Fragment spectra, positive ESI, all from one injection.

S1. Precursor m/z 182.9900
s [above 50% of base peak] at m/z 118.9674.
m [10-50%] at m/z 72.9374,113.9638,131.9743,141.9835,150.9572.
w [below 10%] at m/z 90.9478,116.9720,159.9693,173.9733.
Reads as inorganic or metal-containing ion. Retention 8.6 min.

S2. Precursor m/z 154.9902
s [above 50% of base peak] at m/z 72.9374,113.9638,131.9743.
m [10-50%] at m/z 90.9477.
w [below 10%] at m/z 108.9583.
Reads as inorganic or metal-containing ion. Retention 8.7 min.

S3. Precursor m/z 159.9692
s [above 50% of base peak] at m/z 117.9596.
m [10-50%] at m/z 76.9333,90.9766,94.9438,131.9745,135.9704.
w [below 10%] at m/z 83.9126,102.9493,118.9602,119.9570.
Reads as inorganic or metal-containing ion. Retention 8.7 min.

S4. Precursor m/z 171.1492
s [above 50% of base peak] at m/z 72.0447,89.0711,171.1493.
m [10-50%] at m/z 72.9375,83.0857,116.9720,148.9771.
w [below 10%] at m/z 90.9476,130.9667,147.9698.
[M+H]+ of C9H18N2O; best candidate, uncertain: 3-Cyclohexyl-1,1-dimethylurea, CN(C)C(=O)NC1CCCCC1. Retention 8.7 min.
Fragment ions: 72.0447: C3H6NO+; 83.0857: C6H11+; 89.0711: C3H9N2O+; 171.1493: C9H19N2O+ (precursor)
Structure candidates for C9H18N2O [M+H]+, most likely first: 3-Cyclohexyl-1,1-dimethylurea, CN(C)C(=O)NC1CCCCC1 (0.58); not listed (0.42)

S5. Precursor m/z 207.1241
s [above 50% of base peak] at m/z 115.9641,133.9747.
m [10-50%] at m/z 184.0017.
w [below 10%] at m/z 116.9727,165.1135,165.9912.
Ion formula C10H15N4O+; adduct and structure open. Another ion of the same compound would help confirm this. Much of the strong signal is not assigned to this ion. Retention 8.8 min.

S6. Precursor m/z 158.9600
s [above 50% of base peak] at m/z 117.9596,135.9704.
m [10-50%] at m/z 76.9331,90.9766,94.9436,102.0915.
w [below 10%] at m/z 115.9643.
Reads as inorganic or metal-containing ion. Retention 8.8 min.

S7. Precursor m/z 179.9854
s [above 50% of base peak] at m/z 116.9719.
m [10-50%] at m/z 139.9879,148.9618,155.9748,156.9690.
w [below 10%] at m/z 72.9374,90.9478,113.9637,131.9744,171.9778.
Likely iron adduct ion: FeC5H6N3O+. Retention 8.9 min.

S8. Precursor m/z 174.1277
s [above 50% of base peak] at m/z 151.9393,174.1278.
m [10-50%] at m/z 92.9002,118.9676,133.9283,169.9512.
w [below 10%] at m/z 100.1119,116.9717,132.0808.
Ion formula C12H16N+; adduct and structure open. This scan alone may not settle the call. Much of the strong signal is not assigned to this ion. Retention 8.9 min.

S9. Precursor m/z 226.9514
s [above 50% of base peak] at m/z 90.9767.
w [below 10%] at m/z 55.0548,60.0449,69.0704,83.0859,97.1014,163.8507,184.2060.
Likely salt cluster ion: C3HO4F3Na3+. Retention 8.9 min.

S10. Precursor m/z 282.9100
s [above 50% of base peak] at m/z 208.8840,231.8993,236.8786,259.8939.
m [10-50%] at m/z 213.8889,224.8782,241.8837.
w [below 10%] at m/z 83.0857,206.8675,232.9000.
Reads as inorganic or metal-containing ion. Retention 8.9 min.

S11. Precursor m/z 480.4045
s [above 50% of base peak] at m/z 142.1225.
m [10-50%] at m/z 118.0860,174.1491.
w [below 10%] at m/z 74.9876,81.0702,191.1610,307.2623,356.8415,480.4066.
Ion formula probably C29H54NO4+. Retention 9.0 min.
Fragment ions: 81.0702: C6H9+; 118.0860: C5H12NO2+; 142.1225: C8H16NO+; 174.1491: C9H20NO2+; 307.2623: C20H35O2+; 480.4066: C29H54NO4+ (precursor)
Structure candidates for C29H53NO4 [M+H]+, most likely first: CCCCCC=CCC=CCCCCCCCC(=O)OCCCOC(=O)CCCN(CC)CC (0.14); not listed (0.86)

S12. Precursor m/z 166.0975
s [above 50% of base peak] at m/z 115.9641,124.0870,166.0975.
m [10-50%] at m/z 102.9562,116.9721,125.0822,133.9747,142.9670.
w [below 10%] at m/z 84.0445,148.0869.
Likely formula C8H11N3O ([M+H]+, ion C8H12N3O+). Much of the strong signal is not assigned to this ion. Retention 9.0 min.

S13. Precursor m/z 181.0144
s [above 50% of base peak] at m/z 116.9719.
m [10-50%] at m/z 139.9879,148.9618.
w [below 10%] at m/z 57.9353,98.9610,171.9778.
Reads as inorganic or metal-containing ion. Retention 9.1 min.

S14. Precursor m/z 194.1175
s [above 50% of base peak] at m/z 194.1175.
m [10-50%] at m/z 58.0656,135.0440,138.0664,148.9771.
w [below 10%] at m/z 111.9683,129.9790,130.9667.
Likely formula C11H16NO2 ([M]+, ion C11H16NO2+). Retention 9.1 min.
Fragment ions: 58.0656: C3H8N+; 135.0440: C8H7O2+; 194.1175: C11H16NO2+ (precursor)
Structure candidates for C11H16NO2 [M]+, most likely first: (3-carboxyphenyl)methyl-trimethylazanium, C[N+](C)(C)Cc1cccc(C(=O)O)c1 (0.42); (4-carboxyphenyl)methyl-trimethylazanium, C[N+](C)(C)Cc1ccc(C(=O)O)cc1 (0.18); not listed (0.40)

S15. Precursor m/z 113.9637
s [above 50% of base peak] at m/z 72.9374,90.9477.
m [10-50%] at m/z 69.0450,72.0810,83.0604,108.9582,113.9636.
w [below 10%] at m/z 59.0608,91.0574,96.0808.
Likely iron adduct ion: FeC2H4NO+. Retention 9.2 min.

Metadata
MS platform: Q Exactive
Preparation in this study: Bile acid standards analysed by reverse-phase C18 UHPLC on a Thermo Q Exactive in positive electrospray mode with MS/MS; sulfadimethoxine internal standard.
Method: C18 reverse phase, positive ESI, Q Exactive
Run type: standard
Title: ONR Primary Bile acids
Repository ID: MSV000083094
